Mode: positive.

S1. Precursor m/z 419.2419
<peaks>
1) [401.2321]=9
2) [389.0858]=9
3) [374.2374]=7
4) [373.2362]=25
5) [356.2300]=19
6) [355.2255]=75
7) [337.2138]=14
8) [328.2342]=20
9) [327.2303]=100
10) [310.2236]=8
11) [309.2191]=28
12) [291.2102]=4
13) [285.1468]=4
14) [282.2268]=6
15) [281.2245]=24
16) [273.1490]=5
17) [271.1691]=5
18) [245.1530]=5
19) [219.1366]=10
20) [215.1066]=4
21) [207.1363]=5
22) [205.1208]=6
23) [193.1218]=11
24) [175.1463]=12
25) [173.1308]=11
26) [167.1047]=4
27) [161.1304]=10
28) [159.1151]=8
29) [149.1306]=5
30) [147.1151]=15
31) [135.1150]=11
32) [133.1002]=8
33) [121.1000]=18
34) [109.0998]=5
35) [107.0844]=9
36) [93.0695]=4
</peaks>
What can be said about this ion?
[M+H]+ of C24H34O6; best candidate, uncertain: CC(C)C1=CC23CCC4C(C)(C(=O)O)CCCC4(C)C2CC1C(C(=O)O)C3C(=O)O. Retention 6.1 min.
Possible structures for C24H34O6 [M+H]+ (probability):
  CC(C)C1=CC23CCC4C(C)(C(=O)O)CCCC4(C)C2CC1C(C(=O)O)C3C(=O)O 0.56
  CC(C)C12C=C3C(CC4C(C)(C(=O)O)CCCC4(C)C3CC1)C(C(=O)O)C2C(=O)O 0.07
  CC(C)C1=CC23CCC4C(C)(C(=O)O)CCCC4(C)C2CC1C(OC=O)C3OC=O 0.05
  CC(C)C1=CC23CCC4C(C)(C(=O)O)CCCC4(C)C2CC1C(OC=O)C3C(=O)O 0.05
  other 0.27
Annotated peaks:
  107.0844 = C8H11+
  109.0998 = C8H13+
  121.1000 = C9H13+
  133.1002 = C10H13+
  135.1150 = C10H15+
  147.1151 = C11H15+
  149.1306 = C11H17+
  159.1151 = C12H15+
  161.1304 = C12H17+
  167.1047 = C10H15O2+
  173.1308 = C13H17+
  175.1463 = C13H19+
  193.1218 = C12H17O2+
  205.1208 = C13H17O2+
  207.1363 = C13H19O2+
  219.1366 = C14H19O2+
  245.1530 = C16H21O2+ (loss of C8H14O4)
  271.1691 = C18H23O2+ (loss of C6H12O4)
  281.2245 = C21H29+ (loss of C3H6O6)
  309.2191 = C22H29O+ (loss of C2H6O5)
  327.2303 = C22H31O2+ (loss of C2H4O4)
  337.2138 = C23H29O2+ (loss of CH6O4)
  355.2255 = C23H31O3+ (loss of CH2O2 + H2O)
  373.2362 = C23H33O4+ (loss of CH2O2)
  401.2321 = C24H33O5+ (loss of H2O)

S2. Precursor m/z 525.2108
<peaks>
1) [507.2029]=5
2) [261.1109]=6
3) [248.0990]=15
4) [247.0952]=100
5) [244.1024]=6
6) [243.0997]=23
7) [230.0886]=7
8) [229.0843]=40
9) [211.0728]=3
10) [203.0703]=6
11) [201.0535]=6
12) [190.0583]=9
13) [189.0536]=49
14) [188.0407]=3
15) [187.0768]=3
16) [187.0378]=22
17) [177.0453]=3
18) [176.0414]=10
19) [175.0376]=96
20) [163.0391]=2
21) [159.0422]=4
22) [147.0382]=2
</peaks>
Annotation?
Likely formula C29H32O9 ([M+H]+, ion C29H33O9+). Class: Coumarins and derivatives. Retention 5.5 min.
Possible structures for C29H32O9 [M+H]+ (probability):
  COc1ccc2ccc(=O)oc2c1CC(OC(Cc1c(O)ccc2ccc(=O)oc12)C(C)(C)O)C(C)(C)O (in silico) 0.16
  other 0.84
Annotated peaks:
  159.0422 = C10H7O2+
  175.0376 = C10H7O3+
  187.0378 = C11H7O3+
  189.0536 = C11H9O3+
  201.0535 = C12H9O3+
  203.0703 = C12H11O3+
  229.0843 = C14H13O3+
  243.0997 = C15H15O3+
  247.0952 = C14H15O4+
  261.1109 = C15H17O4+

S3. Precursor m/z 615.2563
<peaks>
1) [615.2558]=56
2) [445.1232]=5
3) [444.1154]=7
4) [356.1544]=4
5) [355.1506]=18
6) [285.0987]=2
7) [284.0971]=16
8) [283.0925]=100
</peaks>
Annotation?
Tentative composition C34H40NaO9+. This scan alone may not settle the call. Retention 6.8 min.

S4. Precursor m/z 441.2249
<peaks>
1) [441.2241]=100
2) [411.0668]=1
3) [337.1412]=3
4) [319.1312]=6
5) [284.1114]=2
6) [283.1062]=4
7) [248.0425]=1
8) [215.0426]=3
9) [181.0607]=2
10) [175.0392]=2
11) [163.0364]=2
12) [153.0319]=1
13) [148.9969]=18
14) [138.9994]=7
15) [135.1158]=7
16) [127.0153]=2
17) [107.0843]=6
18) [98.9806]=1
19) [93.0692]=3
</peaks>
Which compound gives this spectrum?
Ion formula C24H34NaO6+; adduct and structure open. This ion alone may not settle the call. Retention 6.1 min.

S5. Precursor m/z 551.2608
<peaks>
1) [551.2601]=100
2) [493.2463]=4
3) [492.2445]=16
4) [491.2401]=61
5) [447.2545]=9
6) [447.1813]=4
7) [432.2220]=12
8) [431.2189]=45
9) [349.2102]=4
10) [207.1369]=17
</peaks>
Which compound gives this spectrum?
Likely formula C30H40O8 ([M+Na]+, ion C30H40NaO8+). Retention 6.6 min.
Annotated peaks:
  207.1369 = C13H19O2+
  551.2601 = C30H40NaO8+ precursor

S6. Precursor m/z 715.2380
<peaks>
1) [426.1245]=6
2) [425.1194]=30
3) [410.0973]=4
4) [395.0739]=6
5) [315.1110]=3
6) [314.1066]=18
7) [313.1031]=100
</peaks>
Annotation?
Tentative formulas, best first: C27H43N2O20+ 0.16. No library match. Retention 5.7 min.

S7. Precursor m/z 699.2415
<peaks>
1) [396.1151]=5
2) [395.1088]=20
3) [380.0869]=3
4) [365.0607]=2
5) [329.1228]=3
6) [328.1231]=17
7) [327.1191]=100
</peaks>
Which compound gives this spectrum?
Tentative formulas, best first: C39H39O12+ 0.18. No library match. Retention 6.1 min.

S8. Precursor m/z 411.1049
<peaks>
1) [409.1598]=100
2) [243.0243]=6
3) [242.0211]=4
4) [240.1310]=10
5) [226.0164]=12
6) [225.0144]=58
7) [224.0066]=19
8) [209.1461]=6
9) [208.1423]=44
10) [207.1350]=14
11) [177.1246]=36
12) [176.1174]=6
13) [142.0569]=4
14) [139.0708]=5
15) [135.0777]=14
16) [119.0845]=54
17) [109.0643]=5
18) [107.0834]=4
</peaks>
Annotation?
Tentative composition C20H20NaO8+. Retention 6.3 min.

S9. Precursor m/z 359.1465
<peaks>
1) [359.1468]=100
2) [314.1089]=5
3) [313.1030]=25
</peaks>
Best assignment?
Likely formula C18H24O6 ([M+Na]+, ion C18H24NaO6+). Retention 5.7 min.
Possible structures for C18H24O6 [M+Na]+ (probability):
  CCOC(C)(C)C(O)Cc1c(OC)cc(OC)c2ccc(=O)oc12 0.07
  CCOC(C)(C)C(O)Cc1c(OC)c(OC)cc2ccc(=O)oc12 0.04
  other 0.89
Annotated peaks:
  313.1030 = C16H18NaO5+ (loss of C2H6O)
  359.1468 = C18H24NaO6+ precursor

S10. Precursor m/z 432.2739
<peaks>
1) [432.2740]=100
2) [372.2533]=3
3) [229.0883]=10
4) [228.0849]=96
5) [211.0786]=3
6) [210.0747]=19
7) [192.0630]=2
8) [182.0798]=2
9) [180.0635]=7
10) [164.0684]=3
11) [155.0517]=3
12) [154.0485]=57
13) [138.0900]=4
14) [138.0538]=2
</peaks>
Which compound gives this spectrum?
Tentative formulas, best first: C25H38NO5+ 0.59; C22H42NO5S+ 0.10. If C25H38NO5+: fragments: 228.0849 C10H14NO5+, 210.0747 C10H12NO4+, 180.0635 C9H10NO3+, 154.0485 C7H8NO3+. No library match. Retention 6.1 min.

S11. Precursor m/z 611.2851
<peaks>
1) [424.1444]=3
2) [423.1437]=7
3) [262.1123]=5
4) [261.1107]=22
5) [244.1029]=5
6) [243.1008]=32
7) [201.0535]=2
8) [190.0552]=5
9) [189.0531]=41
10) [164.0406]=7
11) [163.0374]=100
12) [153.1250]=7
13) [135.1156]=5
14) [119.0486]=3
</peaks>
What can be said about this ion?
Likely formula C34H42O10 ([M+H]+, ion C34H43O10+). Retention 5.8 min.
Annotated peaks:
  135.1156 = C10H15+
  153.1250 = C10H17O+
  163.0374 = C9H7O3+
  189.0531 = C11H9O3+
  243.1008 = C15H15O3+
  261.1107 = C15H17O4+
  423.1437 = C24H23O7+ (loss of C10H20O3)

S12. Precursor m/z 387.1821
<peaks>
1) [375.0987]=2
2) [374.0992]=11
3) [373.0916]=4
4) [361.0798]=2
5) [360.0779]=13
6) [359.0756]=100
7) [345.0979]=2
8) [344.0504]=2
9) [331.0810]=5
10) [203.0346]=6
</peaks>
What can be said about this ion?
Tentative composition C22H27O6+. This ion alone may not settle the call. Some main peaks are unassigned, so the spectrum may be mixed. Retention 6.3 min.

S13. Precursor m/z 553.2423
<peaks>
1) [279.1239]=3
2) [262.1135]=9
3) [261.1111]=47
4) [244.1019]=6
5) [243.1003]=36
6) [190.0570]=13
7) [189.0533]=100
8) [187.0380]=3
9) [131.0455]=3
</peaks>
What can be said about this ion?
Tentative composition C31H37O9+. This ion alone may not settle the call. Retention 6.8 min.
Annotated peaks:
  189.0533 = C11H9O3+
  243.1003 = C15H15O3+
  261.1111 = C15H17O4+

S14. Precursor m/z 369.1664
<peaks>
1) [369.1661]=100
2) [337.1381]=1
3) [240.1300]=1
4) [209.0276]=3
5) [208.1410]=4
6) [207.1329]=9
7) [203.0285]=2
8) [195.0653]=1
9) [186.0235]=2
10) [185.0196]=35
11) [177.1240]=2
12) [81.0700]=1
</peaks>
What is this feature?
[M+Na]+ of C20H26O5; best candidate, uncertain: COC(C)(C)C(O)CCC(C)=CCOc1ccc2ccc(=O)oc2c1. Retention 5.9 min.
Possible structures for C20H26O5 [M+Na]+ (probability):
  COC(C)(C)C(O)CCC(C)=CCOc1ccc2ccc(=O)oc2c1 0.54
  other 0.46
Annotated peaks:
  177.1240 = C10H18NaO+ (loss of C10H8O4)
  185.0196 = C9H6NaO3+ (loss of C11H20O2)
  203.0285 = C9H8NaO4+ (loss of C11H18O)
  207.1329 = C11H20NaO2+ (loss of C9H6O3)
  369.1661 = C20H26NaO5+ precursor

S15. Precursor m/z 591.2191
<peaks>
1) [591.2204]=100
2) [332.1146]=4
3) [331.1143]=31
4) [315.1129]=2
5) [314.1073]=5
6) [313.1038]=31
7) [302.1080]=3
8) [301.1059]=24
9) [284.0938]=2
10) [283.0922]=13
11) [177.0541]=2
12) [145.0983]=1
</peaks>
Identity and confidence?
Likely formula C31H36O10 ([M+Na]+, ion C31H36NaO10+). Retention 6.5 min.
Annotated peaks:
  177.0541 = C10H9O3+
  301.1059 = C17H17O5+
  591.2204 = C31H36NaO10+ precursor

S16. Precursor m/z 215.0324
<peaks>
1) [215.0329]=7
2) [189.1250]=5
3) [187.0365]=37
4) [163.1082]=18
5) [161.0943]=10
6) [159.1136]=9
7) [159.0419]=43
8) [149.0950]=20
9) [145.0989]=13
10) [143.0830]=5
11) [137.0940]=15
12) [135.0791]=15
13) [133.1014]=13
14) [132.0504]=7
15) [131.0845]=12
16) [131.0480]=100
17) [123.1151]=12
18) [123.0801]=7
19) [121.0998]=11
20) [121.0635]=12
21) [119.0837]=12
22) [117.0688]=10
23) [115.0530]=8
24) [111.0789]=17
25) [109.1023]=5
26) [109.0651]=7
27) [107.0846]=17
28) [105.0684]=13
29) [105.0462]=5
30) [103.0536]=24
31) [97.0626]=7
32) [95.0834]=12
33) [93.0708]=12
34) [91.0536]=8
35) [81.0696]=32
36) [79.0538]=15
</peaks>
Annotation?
Tentative composition C12H7O4+. Some main peaks are unassigned, so the spectrum may be mixed. Retention 6.7 min.

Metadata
Source given for the study: food metagenome
Acquired on: maXis
Preparation in this study: Standard ethanol extraction of food; C18 reversed-phase UHPLC, Bruker maXis Impact QTOF, positive polarity LC-MS/MS.
Sample: material: Grapefruit_peel; extract: ethanol; method: C18 UHPLC, positive mode, maXis Impact
Study: GFOP - Food - plate26 fruit/veg mixed
